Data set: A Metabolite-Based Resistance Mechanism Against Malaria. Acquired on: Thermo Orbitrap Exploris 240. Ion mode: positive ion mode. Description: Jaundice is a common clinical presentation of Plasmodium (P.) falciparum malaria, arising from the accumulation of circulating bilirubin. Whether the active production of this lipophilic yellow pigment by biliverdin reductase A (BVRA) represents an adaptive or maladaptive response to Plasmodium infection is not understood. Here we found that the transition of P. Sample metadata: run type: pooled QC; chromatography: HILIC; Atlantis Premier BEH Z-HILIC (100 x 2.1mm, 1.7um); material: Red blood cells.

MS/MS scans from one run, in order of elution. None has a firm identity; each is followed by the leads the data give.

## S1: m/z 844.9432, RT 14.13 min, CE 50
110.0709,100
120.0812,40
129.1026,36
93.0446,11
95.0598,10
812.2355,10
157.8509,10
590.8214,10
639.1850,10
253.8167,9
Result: By mass alone: 129.1026 C6H13N2O+, 110.0709 C5H8N3+, 95.0598 C5H7N2+, 93.0446 C5H5N2+. No confident formula. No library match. The spectrum may be mixed.

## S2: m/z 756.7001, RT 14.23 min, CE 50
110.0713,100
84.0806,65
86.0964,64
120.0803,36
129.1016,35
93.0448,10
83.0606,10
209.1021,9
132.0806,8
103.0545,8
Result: By mass alone: 132.0806 C9H10N+, 129.1016 C6H13N2O+, 120.0803 C8H10N+, 110.0713 C5H8N3+, 103.0545 C8H7+, 93.0448 C5H5N2+, 86.0964 C5H12N+, 84.0806 C5H10N+, 83.0606 C4H7N2+. No confident formula. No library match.

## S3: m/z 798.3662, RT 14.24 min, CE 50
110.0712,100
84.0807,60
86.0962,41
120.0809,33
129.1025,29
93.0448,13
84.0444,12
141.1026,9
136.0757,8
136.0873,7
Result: By mass alone: 136.0757 C8H10NO+, 129.1025 C6H13N2O+, 120.0809 C8H10N+, 110.0712 C5H8N3+, 93.0448 C5H5N2+, 86.0962 C5H12N+, 84.0807 C5H10N+, 84.0444 C4H6NO+. No confident formula. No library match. The spectrum may be mixed.

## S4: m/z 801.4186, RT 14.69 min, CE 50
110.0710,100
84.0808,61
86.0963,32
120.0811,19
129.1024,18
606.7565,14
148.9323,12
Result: By mass alone: 129.1024 C6H13N2O+, 120.0811 C8H10N+, 110.0710 C5H8N3+, 86.0963 C5H12N+, 84.0808 C5H10N+. No confident formula. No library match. The spectrum may be mixed.

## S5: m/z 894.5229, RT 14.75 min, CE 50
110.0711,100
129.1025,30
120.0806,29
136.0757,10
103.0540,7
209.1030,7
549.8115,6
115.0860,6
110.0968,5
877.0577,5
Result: By mass alone: 136.0757 C8H10NO+, 129.1025 C6H13N2O+, 120.0806 C8H10N+, 115.0860 C5H11N2O+, 110.0711 C5H8N3+, 103.0540 C8H7+. No confident formula. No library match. The spectrum may be mixed.

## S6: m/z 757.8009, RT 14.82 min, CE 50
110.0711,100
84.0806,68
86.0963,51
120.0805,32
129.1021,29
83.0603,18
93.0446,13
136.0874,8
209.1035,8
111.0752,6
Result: By mass alone: 129.1021 C6H13N2O+, 120.0805 C8H10N+, 110.0711 C5H8N3+, 93.0446 C5H5N2+, 86.0963 C5H12N+, 84.0806 C5H10N+, 83.0603 C4H7N2+. No confident formula. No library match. The spectrum may be mixed.

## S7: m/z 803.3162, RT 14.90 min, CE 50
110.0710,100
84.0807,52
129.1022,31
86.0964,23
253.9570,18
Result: By mass alone: 129.1022 C6H13N2O+, 110.0710 C5H8N3+, 86.0964 C5H12N+, 84.0807 C5H10N+. No confident formula. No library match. The spectrum may be mixed.

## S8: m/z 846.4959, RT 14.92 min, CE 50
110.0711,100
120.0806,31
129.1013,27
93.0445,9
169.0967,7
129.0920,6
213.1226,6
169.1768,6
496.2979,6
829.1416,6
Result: By mass alone: 169.0967 C8H13N2O2+, 120.0806 C8H10N+, 110.0711 C5H8N3+, 93.0445 C5H5N2+. No confident formula. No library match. The spectrum may be mixed.

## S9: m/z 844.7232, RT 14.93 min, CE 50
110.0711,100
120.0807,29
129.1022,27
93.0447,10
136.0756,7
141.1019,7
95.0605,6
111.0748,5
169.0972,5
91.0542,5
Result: By mass alone: 169.0972 C8H13N2O2+, 141.1019 C7H13N2O+, 136.0756 C8H10NO+, 129.1022 C6H13N2O+, 120.0807 C8H10N+, 110.0711 C5H8N3+, 95.0605 C5H7N2+, 93.0447 C5H5N2+. No confident formula. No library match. The spectrum may be mixed.

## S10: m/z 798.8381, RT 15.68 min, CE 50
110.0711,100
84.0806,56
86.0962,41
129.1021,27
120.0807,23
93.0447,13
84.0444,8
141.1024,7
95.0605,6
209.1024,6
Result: By mass alone: 141.1024 C7H13N2O+, 129.1021 C6H13N2O+, 120.0807 C8H10N+, 110.0711 C5H8N3+, 95.0605 C5H7N2+, 93.0447 C5H5N2+, 86.0962 C5H12N+, 84.0806 C5H10N+, 84.0444 C4H6NO+. No confident formula. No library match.

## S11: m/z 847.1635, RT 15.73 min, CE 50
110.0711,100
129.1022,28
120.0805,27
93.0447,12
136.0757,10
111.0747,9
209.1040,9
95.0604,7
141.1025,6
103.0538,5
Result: By mass alone: 141.1025 C7H13N2O+, 136.0757 C8H10NO+, 129.1022 C6H13N2O+, 120.0805 C8H10N+, 110.0711 C5H8N3+, 95.0604 C5H7N2+, 93.0447 C5H5N2+. No confident formula. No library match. The spectrum may be mixed.

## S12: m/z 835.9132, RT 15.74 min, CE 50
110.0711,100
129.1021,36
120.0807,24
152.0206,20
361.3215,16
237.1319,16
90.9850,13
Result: By mass alone: 129.1021 C6H13N2O+, 120.0807 C8H10N+, 110.0711 C5H8N3+. No confident formula. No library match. The spectrum may be mixed.

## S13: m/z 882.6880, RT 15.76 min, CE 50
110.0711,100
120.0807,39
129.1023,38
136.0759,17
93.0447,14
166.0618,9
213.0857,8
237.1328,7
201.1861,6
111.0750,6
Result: By mass alone: 136.0759 C8H10NO+, 129.1023 C6H13N2O+, 120.0807 C8H10N+, 110.0711 C5H8N3+, 93.0447 C5H5N2+. No confident formula. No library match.

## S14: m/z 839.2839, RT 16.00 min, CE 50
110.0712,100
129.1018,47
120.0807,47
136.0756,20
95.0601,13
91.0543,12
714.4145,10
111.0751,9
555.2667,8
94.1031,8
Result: By mass alone: 136.0756 C8H10NO+, 129.1018 C6H13N2O+, 120.0807 C8H10N+, 110.0712 C5H8N3+, 95.0601 C5H7N2+, 91.0543 C7H7+. No confident formula. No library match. The spectrum may be mixed.

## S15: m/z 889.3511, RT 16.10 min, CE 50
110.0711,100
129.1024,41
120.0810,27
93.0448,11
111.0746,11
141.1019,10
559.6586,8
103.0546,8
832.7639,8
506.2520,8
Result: By mass alone: 141.1019 C7H13N2O+, 129.1024 C6H13N2O+, 120.0810 C8H10N+, 110.0711 C5H8N3+, 93.0448 C5H5N2+. No confident formula. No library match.

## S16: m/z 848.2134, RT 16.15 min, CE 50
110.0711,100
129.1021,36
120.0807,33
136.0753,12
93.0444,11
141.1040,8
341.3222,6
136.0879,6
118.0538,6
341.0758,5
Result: By mass alone: 136.0753 C8H10NO+, 129.1021 C6H13N2O+, 120.0807 C8H10N+, 110.0711 C5H8N3+, 93.0444 C5H5N2+. No confident formula. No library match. The spectrum may be mixed.

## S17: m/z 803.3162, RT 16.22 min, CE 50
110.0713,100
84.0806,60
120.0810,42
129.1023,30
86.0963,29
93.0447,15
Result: By mass alone: 129.1023 C6H13N2O+, 120.0810 C8H10N+, 110.0713 C5H8N3+, 93.0447 C5H5N2+, 86.0963 C5H12N+, 84.0806 C5H10N+. No confident formula. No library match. The spectrum may be mixed.

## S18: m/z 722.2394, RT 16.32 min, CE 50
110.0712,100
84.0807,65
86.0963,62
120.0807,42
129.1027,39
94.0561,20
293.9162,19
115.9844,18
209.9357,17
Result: By mass alone: 120.0807 C8H10N+, 110.0712 C5H8N3+, 86.0963 C5H12N+, 84.0807 C5H10N+. No confident formula. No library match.

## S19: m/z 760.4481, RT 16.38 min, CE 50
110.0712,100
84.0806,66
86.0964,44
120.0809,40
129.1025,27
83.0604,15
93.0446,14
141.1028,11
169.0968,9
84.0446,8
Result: By mass alone: 169.0968 C8H13N2O2+, 129.1025 C6H13N2O+, 120.0809 C8H10N+, 110.0712 C5H8N3+, 93.0446 C5H5N2+, 86.0964 C5H12N+, 84.0806 C5H10N+, 84.0446 C4H6NO+, 83.0604 C4H7N2+. No confident formula. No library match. The spectrum may be mixed.

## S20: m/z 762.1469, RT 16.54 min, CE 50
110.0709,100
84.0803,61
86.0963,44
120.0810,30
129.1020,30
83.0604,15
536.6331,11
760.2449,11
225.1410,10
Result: By mass alone: 129.1020 C6H13N2O+, 120.0810 C8H10N+, 110.0709 C5H8N3+, 86.0963 C5H12N+, 84.0803 C5H10N+, 83.0604 C4H7N2+. No confident formula. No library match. The spectrum may be mixed.

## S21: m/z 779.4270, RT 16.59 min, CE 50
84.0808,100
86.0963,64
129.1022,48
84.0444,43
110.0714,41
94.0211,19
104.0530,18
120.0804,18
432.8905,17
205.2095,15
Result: By mass alone: 129.1022 C6H13N2O+, 120.0804 C8H10N+, 110.0714 C5H8N3+, 86.0963 C5H12N+, 84.0808 C5H10N+, 84.0444 C4H6NO+. No confident formula. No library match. The spectrum may be mixed.

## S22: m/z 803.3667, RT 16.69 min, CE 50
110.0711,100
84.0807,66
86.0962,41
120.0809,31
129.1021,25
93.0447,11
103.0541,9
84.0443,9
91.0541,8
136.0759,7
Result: By mass alone: 136.0759 C8H10NO+, 129.1021 C6H13N2O+, 120.0809 C8H10N+, 110.0711 C5H8N3+, 103.0541 C8H7+, 93.0447 C5H5N2+, 91.0541 C7H7+, 86.0962 C5H12N+, 84.0807 C5H10N+, 84.0443 C4H6NO+. No confident formula. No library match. The spectrum may be mixed.

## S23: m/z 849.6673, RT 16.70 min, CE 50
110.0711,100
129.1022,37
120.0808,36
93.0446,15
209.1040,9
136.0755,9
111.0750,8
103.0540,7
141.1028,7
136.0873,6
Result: By mass alone: 136.0755 C8H10NO+, 129.1022 C6H13N2O+, 120.0808 C8H10N+, 110.0711 C5H8N3+, 103.0540 C8H7+, 93.0446 C5H5N2+. No confident formula. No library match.

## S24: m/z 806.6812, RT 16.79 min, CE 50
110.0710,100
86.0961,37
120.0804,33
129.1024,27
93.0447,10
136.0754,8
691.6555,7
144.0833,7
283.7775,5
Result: By mass alone: 136.0754 C8H10NO+, 129.1024 C6H13N2O+, 120.0804 C8H10N+, 110.0710 C5H8N3+, 93.0447 C5H5N2+, 86.0961 C5H12N+. No confident formula. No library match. The spectrum may be mixed.

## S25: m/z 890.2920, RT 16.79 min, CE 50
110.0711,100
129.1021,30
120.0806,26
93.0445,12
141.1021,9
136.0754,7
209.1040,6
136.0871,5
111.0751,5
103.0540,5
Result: By mass alone: 141.1021 C7H13N2O+, 136.0754 C8H10NO+, 129.1021 C6H13N2O+, 120.0806 C8H10N+, 110.0711 C5H8N3+, 93.0445 C5H5N2+. No confident formula. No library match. The spectrum may be mixed.

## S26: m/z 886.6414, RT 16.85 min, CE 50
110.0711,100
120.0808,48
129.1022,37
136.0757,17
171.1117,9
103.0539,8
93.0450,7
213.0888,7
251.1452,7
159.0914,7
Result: By mass alone: 159.0914 C10H11N2+, 136.0757 C8H10NO+, 129.1022 C6H13N2O+, 120.0808 C8H10N+, 110.0711 C5H8N3+, 103.0539 C8H7+, 93.0450 C5H5N2+. No confident formula. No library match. The spectrum may be mixed.

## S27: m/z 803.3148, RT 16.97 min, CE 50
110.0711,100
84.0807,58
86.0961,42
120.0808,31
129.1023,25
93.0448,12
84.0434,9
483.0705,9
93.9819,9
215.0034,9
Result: By mass alone: 129.1023 C6H13N2O+, 120.0808 C8H10N+, 110.0711 C5H8N3+, 93.0448 C5H5N2+, 86.0961 C5H12N+, 84.0807 C5H10N+. No confident formula. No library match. The spectrum may be mixed.

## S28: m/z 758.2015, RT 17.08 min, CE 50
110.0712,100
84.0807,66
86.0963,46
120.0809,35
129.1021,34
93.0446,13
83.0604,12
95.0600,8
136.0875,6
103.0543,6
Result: By mass alone: 129.1021 C6H13N2O+, 120.0809 C8H10N+, 110.0712 C5H8N3+, 103.0543 C8H7+, 95.0600 C5H7N2+, 93.0446 C5H5N2+, 86.0963 C5H12N+, 84.0807 C5H10N+, 83.0604 C4H7N2+. No confident formula. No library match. The spectrum may be mixed.

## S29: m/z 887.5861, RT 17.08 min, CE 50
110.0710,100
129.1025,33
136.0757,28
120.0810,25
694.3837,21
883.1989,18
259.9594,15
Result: By mass alone: 136.0757 C8H10NO+, 129.1025 C6H13N2O+, 120.0810 C8H10N+, 110.0710 C5H8N3+. No confident formula. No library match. The spectrum may be mixed.

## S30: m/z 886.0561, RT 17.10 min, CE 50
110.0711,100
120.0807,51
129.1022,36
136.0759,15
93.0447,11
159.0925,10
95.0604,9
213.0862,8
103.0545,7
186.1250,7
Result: By mass alone: 136.0759 C8H10NO+, 129.1022 C6H13N2O+, 120.0807 C8H10N+, 110.0711 C5H8N3+, 103.0545 C8H7+, 95.0604 C5H7N2+, 93.0447 C5H5N2+. No confident formula. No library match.

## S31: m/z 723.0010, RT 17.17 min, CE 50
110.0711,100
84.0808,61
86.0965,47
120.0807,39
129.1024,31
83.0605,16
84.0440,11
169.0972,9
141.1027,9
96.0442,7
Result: By mass alone: 169.0972 C8H13N2O2+, 129.1024 C6H13N2O+, 120.0807 C8H10N+, 110.0711 C5H8N3+, 96.0442 C5H6NO+, 86.0965 C5H12N+, 84.0808 C5H10N+, 84.0440 C4H6NO+, 83.0605 C4H7N2+. No confident formula. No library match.

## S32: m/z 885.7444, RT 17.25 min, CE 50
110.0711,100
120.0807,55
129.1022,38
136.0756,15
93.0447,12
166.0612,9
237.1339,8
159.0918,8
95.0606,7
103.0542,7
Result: By mass alone: 159.0918 C10H11N2+, 136.0756 C8H10NO+, 129.1022 C6H13N2O+, 120.0807 C8H10N+, 110.0711 C5H8N3+, 103.0542 C8H7+, 95.0606 C5H7N2+, 93.0447 C5H5N2+. No confident formula. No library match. The spectrum may be mixed.

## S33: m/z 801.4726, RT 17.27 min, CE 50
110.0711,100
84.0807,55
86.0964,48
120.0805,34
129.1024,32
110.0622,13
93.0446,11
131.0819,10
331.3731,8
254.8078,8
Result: By mass alone: 129.1024 C6H13N2O+, 120.0805 C8H10N+, 110.0711 C5H8N3+, 93.0446 C5H5N2+, 86.0964 C5H12N+, 84.0807 C5H10N+. No confident formula. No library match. The spectrum may be mixed.

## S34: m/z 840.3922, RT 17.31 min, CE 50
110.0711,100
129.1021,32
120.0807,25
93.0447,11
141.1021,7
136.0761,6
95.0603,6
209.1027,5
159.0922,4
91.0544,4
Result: By mass alone: 141.1021 C7H13N2O+, 129.1021 C6H13N2O+, 120.0807 C8H10N+, 110.0711 C5H8N3+, 95.0603 C5H7N2+, 93.0447 C5H5N2+. No confident formula. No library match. The spectrum may be mixed.
